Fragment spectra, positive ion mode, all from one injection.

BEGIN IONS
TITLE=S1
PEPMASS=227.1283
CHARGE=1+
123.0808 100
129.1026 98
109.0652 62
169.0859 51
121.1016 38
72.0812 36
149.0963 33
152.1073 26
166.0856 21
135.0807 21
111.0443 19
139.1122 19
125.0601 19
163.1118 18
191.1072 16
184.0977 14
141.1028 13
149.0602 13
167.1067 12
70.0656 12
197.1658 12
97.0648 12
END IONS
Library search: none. Formula: undetermined. Neutral losses: 2 H2O to 191.1072, C2H4O2 to 167.1067, CH2O2 + H2O to 163.1118. Fragments with one fitting formula: 152.1073 C9H14NO+, 149.0963 C10H13O+, 121.1016 C9H13+, 109.0652 C7H9O+, 72.0812 C4H10N+. Retention time: 140 s.

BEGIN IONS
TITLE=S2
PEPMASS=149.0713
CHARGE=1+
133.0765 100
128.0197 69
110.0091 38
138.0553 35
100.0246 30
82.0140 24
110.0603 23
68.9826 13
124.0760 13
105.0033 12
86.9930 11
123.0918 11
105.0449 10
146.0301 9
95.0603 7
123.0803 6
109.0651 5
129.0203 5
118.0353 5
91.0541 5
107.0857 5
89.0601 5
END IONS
Composition C8H9N2O+; not identified further. This scan alone may not settle the call. Much of the strong signal is not assigned to this ion. Retention time: 140 s.

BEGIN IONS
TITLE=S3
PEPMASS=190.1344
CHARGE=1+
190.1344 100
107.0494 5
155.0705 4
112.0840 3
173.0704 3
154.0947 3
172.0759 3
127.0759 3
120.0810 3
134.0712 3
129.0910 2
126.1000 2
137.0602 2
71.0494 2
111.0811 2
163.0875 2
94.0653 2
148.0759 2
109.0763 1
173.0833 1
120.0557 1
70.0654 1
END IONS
Ion formula probably C11H16N3+. This scan alone may not settle the call. Retention time: 140 s.

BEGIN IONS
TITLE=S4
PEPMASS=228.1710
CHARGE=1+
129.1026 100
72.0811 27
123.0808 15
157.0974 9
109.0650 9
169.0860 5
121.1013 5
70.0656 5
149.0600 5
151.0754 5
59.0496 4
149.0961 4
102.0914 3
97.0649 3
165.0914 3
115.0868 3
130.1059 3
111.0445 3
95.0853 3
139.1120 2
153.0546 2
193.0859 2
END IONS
Ion formula probably C11H22N3O2+. Likely class: Carboxylic acids and derivatives. Confidence 0.76. Retention time: 141 s.

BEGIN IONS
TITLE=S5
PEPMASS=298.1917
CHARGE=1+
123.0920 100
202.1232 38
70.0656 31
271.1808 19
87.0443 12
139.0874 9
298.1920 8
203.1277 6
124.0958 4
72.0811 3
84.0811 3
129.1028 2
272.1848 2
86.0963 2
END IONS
Ion formula probably C18H24N3O+. Confidence 0.85. Retention time: 141 s.

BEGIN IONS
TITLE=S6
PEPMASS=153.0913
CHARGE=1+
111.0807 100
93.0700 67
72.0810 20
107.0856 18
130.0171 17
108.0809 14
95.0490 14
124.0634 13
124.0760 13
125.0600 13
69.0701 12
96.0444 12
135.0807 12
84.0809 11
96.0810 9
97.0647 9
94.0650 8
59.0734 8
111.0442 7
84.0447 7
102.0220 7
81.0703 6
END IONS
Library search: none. Formula: undetermined. Neutral losses: C2H4 to 125.0600, C2H2O to 111.0807, CH2O2 to 107.0856, C2H4O2 to 93.0700. Fragments with one fitting formula: 111.0807 C7H11O+, 108.0809 C7H10N+, 107.0856 C8H11+, 93.0700 C7H9+, 72.0810 C4H10N+. Retention time: 142 s.

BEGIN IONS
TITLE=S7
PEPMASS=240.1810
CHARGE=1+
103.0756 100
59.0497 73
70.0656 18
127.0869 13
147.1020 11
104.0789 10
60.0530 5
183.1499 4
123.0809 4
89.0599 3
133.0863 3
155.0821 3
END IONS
[M+NH4]+ of C10H22O5, probably Tetraglyme, COCCOCCOCCOCCOC. Likely class: Organooxygen compounds. Confidence 0.82. Retention time: 143 s.
Ranked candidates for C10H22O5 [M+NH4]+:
Tetraglyme, COCCOCCOCCOCCOC (0.82)
not listed (0.18)

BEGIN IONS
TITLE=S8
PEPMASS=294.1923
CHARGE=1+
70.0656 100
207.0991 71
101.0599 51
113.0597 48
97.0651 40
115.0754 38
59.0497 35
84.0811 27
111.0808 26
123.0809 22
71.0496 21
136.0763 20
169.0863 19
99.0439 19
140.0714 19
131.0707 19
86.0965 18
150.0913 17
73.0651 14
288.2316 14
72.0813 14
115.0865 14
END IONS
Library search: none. Formula: undetermined. Fragments with one fitting formula: 115.0754 C6H11O2+, 101.0599 C5H9O2+, 84.0811 C5H10N+, 70.0656 C4H8N+, 59.0497 C3H7O+. Possible markers: 84.0811 (lysine or pipecolate immonium), 70.0656 (proline immonium). Retention time: 145 s.

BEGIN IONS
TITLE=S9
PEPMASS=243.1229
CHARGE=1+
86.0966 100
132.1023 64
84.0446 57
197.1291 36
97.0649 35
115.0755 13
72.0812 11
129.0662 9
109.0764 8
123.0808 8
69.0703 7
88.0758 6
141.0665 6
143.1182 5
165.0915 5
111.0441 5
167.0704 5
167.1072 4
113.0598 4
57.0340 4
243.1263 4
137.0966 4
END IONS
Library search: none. Formula: undetermined. Neutral losses: C6H10O4 to 97.0649. Fragments with one fitting formula: 132.1023 C6H14NO2+, 115.0755 C6H11O2+, 97.0649 C6H9O+, 86.0966 C5H12N+, 84.0446 C4H6NO+. Possible markers: 86.0966 (leucine or isoleucine immonium), 84.0446 (glutamate or glutamine fragment). Retention time: 145 s.

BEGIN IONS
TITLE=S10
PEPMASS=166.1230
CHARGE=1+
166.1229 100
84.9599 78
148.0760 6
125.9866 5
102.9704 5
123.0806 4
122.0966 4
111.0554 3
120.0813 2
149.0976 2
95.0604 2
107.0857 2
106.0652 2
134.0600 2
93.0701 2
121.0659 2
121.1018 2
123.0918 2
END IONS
Ion formula probably C10H16NO+. The call may need more than this one scan. Retention time: 145 s.

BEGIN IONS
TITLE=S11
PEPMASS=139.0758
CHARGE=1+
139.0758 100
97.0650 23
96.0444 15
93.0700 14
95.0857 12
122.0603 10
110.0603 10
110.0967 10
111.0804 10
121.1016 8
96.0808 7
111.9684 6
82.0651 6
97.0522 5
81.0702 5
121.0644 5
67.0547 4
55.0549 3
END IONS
Composition C8H11O2+; not identified further. Retention time: 146 s.

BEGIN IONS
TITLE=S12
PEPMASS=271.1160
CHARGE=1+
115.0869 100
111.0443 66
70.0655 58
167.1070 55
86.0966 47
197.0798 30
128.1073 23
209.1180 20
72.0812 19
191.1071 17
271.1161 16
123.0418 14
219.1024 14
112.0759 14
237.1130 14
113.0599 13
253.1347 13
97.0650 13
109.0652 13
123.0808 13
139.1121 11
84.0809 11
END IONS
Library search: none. Formula: undetermined. Fragments with one fitting formula: 128.1073 C7H14NO+, 115.0869 C5H11N2O+, 111.0443 C6H7O2+, 86.0966 C5H12N+, 70.0655 C4H8N+. Possible markers: 86.0966 (leucine or isoleucine immonium), 70.0655 (proline immonium). Retention time: 148 s.

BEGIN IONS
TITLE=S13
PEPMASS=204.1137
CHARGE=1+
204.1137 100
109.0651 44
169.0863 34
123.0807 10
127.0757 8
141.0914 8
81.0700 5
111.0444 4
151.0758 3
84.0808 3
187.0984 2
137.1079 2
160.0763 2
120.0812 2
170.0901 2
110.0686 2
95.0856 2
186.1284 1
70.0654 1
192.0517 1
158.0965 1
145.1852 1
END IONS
Ion formula probably C11H14N3O+. This scan alone may not settle the call. Confidence 0.85. Retention time: 148 s.

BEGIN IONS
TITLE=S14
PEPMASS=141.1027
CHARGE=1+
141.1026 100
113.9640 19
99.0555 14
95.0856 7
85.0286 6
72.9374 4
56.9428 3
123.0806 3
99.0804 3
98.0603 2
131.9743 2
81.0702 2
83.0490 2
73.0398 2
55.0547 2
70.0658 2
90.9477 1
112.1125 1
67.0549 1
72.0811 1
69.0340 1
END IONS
Likely formula C7H12N2O ([M+H]+, ion C7H13N2O+). Retention time: 150 s.

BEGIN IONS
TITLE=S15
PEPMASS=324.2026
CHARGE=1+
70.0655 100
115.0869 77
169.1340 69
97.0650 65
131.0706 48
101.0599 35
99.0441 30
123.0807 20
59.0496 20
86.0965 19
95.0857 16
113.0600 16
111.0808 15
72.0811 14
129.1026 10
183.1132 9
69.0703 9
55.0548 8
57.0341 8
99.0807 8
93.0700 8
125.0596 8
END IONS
Ion formula probably C14H30NO7+. This scan alone may not settle the call. Confidence 0.90. Retention time: 150 s.

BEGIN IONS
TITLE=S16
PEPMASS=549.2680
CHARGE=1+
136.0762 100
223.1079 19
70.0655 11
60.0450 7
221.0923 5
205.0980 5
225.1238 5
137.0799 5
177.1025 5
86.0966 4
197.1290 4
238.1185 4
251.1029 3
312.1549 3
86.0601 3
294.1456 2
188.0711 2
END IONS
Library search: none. Formula: undetermined. Fragments with one fitting formula: 136.0762 C8H10NO+, 70.0655 C4H8N+, 60.0450 C2H6NO+. Possible markers: 136.0762 (tyrosine immonium). Retention time: 150 s.

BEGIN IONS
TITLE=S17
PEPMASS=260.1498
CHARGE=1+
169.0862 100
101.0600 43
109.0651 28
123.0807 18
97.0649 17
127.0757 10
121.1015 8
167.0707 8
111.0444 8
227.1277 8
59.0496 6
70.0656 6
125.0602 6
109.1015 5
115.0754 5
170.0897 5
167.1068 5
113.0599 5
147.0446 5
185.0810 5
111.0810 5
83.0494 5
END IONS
Fragments: 169.0862 C9H13O3+, 109.0651 C7H9O+, 101.0600 C5H9O2+. Likely formula C12H18O5 ([M+NH4]+, ion C12H22NO5+). Confidence 0.72. Retention time: 152 s.

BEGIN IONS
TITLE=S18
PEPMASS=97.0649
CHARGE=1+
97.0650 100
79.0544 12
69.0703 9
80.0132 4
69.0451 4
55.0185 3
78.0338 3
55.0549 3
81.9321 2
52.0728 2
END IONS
Fragment formulas: 79.0544 C6H7+, 69.0703 C5H9+, 55.0549 C4H7+, 55.0185 C3H3O+. Likely formula C6H8O ([M+H]+, ion C6H9O+). Confidence 0.85. Retention time: 153 s.
Ranked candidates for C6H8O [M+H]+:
2-cyclohexen-1-one, O=C1C=CCCC1 (0.13)
3-methyl-2-cyclopenten-1-one, CC1=CC(=O)CC1 (0.11)
CC1=CCCC1=O (0.06)
not listed (0.70)

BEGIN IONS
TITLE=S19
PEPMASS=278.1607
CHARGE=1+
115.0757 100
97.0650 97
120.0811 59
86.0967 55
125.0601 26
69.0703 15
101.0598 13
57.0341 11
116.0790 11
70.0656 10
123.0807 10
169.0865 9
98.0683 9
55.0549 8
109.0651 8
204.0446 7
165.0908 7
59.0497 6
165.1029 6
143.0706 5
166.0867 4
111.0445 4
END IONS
Composition C12H24NO6+; not identified further. This scan alone may not settle the call. Confidence 0.96. Retention time: 154 s.

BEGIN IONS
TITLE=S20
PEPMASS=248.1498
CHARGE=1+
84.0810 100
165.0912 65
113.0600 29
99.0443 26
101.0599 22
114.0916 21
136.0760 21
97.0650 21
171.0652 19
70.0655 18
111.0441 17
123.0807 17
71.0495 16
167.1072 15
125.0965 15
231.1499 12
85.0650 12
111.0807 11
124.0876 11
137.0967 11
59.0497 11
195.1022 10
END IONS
Assigned ions: 165.0912 C10H13O2+, 113.0600 C6H9O2+, 99.0443 C5H7O2+. Ion formula probably C11H22NO5+. Confidence 0.89. Retention time: 155 s.

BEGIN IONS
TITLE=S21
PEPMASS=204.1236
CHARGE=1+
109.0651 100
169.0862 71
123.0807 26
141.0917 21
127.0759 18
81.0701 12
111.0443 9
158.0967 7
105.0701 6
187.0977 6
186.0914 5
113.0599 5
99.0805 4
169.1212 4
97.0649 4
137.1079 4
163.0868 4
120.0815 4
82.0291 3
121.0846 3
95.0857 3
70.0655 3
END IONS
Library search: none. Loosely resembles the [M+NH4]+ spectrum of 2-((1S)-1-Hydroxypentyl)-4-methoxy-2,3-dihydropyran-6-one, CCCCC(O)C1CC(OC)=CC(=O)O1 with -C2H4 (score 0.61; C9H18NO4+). Tentative formulas, best first: C9H18NO4+ 0.89. Neutral losses: H2O + NH3 to 169.0862. Fragments with one fitting formula: 141.0917 C8H13O2+, 127.0759 C7H11O2+, 81.0701 C6H9+. Retention time: 156 s.

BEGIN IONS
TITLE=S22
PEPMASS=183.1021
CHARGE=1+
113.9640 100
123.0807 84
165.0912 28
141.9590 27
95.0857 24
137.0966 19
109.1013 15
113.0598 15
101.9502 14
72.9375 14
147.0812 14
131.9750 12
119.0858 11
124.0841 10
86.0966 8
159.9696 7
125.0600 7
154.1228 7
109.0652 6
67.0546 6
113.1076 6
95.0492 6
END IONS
Main product ions: 165.0912 C10H13O2+, 137.0966 C9H13O+, 95.0857 C7H11+. Likely formula C10H14O3 ([M+H]+, ion C10H15O3+). Confidence 0.80. Retention time: 157 s.

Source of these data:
Source: Homo sapiens
MS platform: Q Exactive
Method: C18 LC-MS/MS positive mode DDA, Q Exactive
Treatment: peroxymonosulfate bleaching
Material: tooth crown (enamel and dentin)
Study: phase 3 300 human teeth samples
Tags: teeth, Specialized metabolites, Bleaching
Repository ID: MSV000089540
